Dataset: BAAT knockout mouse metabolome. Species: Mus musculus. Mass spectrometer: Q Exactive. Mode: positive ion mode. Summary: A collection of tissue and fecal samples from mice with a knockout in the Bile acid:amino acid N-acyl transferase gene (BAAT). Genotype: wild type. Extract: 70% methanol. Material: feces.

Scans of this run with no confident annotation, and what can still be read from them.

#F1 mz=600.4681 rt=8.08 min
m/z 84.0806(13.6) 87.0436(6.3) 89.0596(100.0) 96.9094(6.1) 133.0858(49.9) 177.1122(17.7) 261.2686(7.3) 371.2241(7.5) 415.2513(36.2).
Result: Likely Polidocanol, CCCCCCCCCCCCOCCOCCOCCOCCOCCOCCOCCOCCOCCO or a close isomer (C30H62O10, [M+NH4]+). Likely class: Organooxygen compounds.
Chance of each structure for C30H62O10 [M+NH4]+: 0.84 Polidocanol, CCCCCCCCCCCCOCCOCCOCCOCCOCCOCCOCCOCCOCCO; 0.16 not listed
Peak formulas, by exact mass: m/z 177.1122 C8H17O4+; m/z 133.0858 C6H13O3+; m/z 89.0596 C4H9O2+; m/z 87.0436 C4H7O2+

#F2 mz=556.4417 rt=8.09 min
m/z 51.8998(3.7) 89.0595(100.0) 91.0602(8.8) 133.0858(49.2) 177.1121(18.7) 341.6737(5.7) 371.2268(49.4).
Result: Likely Octaethylene glycol monododecyl ether, CCCCCCCCCCCCOCCOCCOCCOCCOCCOCCOCCOCCO or a close isomer (C28H58O9, [M+NH4]+). Likely class: Organooxygen compounds.
Chance of each structure for C28H58O9 [M+NH4]+: 0.75 Octaethylene glycol monododecyl ether, CCCCCCCCCCCCOCCOCCOCCOCCOCCOCCOCCOCCO; 0.25 not listed
Peak formulas, by exact mass: m/z 371.2268 C16H35O9+; m/z 177.1121 C8H17O4+; m/z 133.0858 C6H13O3+; m/z 89.0595 C4H9O2+

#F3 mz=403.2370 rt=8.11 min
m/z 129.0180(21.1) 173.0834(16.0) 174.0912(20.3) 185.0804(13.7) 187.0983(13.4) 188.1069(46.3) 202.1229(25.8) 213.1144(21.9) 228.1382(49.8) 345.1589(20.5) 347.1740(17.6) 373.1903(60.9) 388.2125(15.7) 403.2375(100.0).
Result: Neutral losses: C4H8 to 347.1740. Ranked ion formulas (unconfirmed): C26H31N2O2+ (score 0.65, explains 79%). Assuming C26H31N2O2+: main product ions: 373.1903 C24H25N2O2+, 347.1740 C22H23N2O2+, 345.1589 C22H21N2O2+, 228.1382 C15H18NO+, 202.1229 C13H16NO+, 188.1069 C12H14NO+, 174.0912 C11H12NO+. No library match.

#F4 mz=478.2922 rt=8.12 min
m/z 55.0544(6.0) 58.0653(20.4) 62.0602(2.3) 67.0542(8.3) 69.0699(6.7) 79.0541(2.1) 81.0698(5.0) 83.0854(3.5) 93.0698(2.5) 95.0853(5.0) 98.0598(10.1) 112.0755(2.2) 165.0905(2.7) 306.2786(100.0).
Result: Likely GP-NAE 18:2, CCCCCC=CCC=CCCCCCCCC(=O)NCCOP(=O)(O)OCC(O)CO or a close isomer (C23H44NO7P, [M+H]+).
Chance of each structure for C23H44NO7P [M+H]+: 0.73 GP-NAE 18:2, CCCCCC=CCC=CCCCCCCCC(=O)NCCOP(=O)(O)OCC(O)CO; 0.27 not listed
Peak formulas, by exact mass: m/z 306.2786 C20H36NO+; m/z 98.0598 C5H8NO+; m/z 95.0853 C7H11+; m/z 81.0698 C6H9+; m/z 69.0699 C5H9+; m/z 67.0542 C5H7+; m/z 58.0653 C3H8N+; m/z 55.0544 C4H7+

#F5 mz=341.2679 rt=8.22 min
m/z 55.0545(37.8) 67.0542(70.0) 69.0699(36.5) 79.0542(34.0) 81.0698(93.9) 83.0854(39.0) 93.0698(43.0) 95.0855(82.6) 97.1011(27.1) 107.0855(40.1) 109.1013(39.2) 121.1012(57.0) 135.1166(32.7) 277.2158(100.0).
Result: Ion C20H37O4+, likely [M+H]+ of C20H36O4; structure open. Likely class: Fatty Acyls.
Chance of each structure for C20H36O4 [M+H]+: 0.43 dimethyl (E)-octadec-9-enedioate, COC(=O)CCCCCCCC=CCCCCCCCC(=O)OC; 0.57 not listed
Peak formulas, by exact mass: m/z 277.2158 C18H29O2+ (C2H8O2 lost); m/z 135.1166 C10H15+; m/z 121.1012 C9H13+; m/z 109.1013 C8H13+; m/z 107.0855 C8H11+; m/z 97.1011 C7H13+; m/z 95.0855 C7H11+; m/z 93.0698 C7H9+; m/z 83.0854 C6H11+; m/z 81.0698 C6H9+; m/z 79.0542 C6H7+; m/z 69.0699 C5H9+; m/z 67.0542 C5H7+; m/z 55.0545 C4H7+

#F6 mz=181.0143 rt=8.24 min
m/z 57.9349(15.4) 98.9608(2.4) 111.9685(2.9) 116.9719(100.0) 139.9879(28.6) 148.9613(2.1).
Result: Reads as inorganic or metal-containing ion.

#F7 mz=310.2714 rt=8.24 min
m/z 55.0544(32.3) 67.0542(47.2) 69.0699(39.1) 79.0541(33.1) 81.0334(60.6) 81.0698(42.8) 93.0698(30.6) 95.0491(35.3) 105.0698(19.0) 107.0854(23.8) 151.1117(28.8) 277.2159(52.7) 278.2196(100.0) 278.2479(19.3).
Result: Fragments with one fitting formula: 107.0854 C8H11+, 105.0698 C8H9+, 95.0491 C6H7O+, 93.0698 C7H9+, 81.0698 C6H9+, 81.0334 C5H5O+, 79.0541 C6H7+, 69.0699 C5H9+, 67.0542 C5H7+, 55.0544 C4H7+. No confident formula. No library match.

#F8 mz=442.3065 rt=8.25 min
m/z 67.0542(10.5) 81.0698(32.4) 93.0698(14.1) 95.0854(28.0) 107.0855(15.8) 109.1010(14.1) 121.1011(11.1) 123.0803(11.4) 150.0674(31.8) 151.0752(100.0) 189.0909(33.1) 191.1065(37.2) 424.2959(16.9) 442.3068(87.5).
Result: Neutral losses: H2O to 424.2959. Ranked ion formulas (unconfirmed): C26H40N3O3+ (score 0.78, explains 100%). The first would be C26H39N3O3 as [M+H]+. Assuming C26H40N3O3+: peaks explained: 424.2959 C26H38N3O2+, 191.1065 C12H15O2+, 189.0909 C12H13O2+, 151.0752 C9H11O2+, 123.0803 C8H11O+, 121.1011 C9H13+, 109.1010 C8H13+, 107.0855 C8H11+, 95.0854 C7H11+, 93.0698 C7H9+, 81.0698 C6H9+, 67.0542 C5H7+. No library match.

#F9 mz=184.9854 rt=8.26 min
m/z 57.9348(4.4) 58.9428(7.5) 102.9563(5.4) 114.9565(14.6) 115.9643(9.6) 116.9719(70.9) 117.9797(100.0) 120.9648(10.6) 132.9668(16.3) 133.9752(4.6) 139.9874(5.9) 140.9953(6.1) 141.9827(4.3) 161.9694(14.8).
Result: Reads as inorganic or metal-containing ion.

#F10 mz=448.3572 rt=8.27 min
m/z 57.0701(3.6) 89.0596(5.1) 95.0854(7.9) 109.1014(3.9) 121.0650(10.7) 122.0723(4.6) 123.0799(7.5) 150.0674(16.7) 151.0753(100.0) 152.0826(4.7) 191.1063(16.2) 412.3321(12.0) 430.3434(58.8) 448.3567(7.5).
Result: Fragments with one fitting formula: 121.0650 C8H9O+, 95.0854 C7H11+, 89.0596 C4H9O2+. No confident formula. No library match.

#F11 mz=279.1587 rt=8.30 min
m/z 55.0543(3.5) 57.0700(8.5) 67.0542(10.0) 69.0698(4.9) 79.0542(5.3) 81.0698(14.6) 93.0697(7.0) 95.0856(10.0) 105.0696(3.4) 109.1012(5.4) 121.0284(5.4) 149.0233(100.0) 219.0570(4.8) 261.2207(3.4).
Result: [M+H]+ of C16H22O4; a weak lead is Dibutyl phthalate, CCCCOC(=O)c1ccccc1C(=O)OCCCC or something close to it.
Chance of each structure for C16H22O4 [M+H]+: 0.65 Dibutyl phthalate, CCCCOC(=O)c1ccccc1C(=O)OCCCC; 0.08 Diisobutyl phthalate, CC(C)COC(=O)c1ccccc1C(=O)OCC(C)C; 0.27 not listed
Peak formulas, by exact mass: m/z 149.0233 C8H5O3+; m/z 121.0284 C7H5O2+; m/z 109.1012 C8H13+; m/z 95.0856 C7H11+; m/z 93.0697 C7H9+; m/z 81.0698 C6H9+; m/z 79.0542 C6H7+; m/z 69.0698 C5H9+; m/z 67.0542 C5H7+; m/z 57.0700 C4H9+

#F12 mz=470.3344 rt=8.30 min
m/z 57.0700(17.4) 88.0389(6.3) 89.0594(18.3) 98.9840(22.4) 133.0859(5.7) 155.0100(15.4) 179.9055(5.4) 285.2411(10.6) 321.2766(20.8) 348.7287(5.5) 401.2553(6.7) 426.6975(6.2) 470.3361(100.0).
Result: Fragments with one fitting formula: 133.0859 C6H13O3+, 89.0594 C4H9O2+, 88.0389 C3H6NO2+, 57.0700 C4H9+. Often a marker: 133.0859 (polyethylene glycol unit), 89.0594 (polyethylene glycol unit); isomers are possible. No confident formula. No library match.

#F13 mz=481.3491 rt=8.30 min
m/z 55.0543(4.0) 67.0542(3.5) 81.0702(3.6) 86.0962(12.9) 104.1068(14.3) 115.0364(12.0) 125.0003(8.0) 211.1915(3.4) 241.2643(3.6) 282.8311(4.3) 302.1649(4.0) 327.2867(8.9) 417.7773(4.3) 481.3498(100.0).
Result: Fragments with one fitting formula: 104.1068 C5H14NO+, 86.0962 C5H12N+, 81.0702 C6H9+, 67.0542 C5H7+, 55.0543 C4H7+. Often a marker: 104.1068 (choline), 86.0962 (leucine or isoleucine immonium); isomers are possible. No confident formula. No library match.

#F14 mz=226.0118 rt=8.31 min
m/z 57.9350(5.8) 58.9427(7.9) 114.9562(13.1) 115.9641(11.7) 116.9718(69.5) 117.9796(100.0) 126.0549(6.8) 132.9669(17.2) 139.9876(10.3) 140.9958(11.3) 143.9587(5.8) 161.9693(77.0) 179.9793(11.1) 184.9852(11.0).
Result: Reads as inorganic or metal-containing ion.

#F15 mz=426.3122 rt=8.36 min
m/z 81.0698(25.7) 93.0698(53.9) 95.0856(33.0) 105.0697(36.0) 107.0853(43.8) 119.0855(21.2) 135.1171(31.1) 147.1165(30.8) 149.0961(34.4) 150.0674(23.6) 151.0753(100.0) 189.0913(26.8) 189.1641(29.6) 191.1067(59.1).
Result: Ranked ion formulas (unconfirmed): C26H40N3O2+ (score 0.52, explains 100%). The first would be C26H39N3O2 as [M+H]+. Assuming C26H40N3O2+: peaks explained: 191.1067 C12H15O2+, 189.1641 C14H21+, 189.0913 C12H13O2+, 151.0753 C9H11O2+, 149.0961 C10H13O+, 147.1165 C11H15+, 135.1171 C10H15+, 119.0855 C9H11+, 107.0853 C8H11+, 105.0697 C8H9+, 95.0856 C7H11+, 93.0698 C7H9+, 81.0698 C6H9+. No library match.
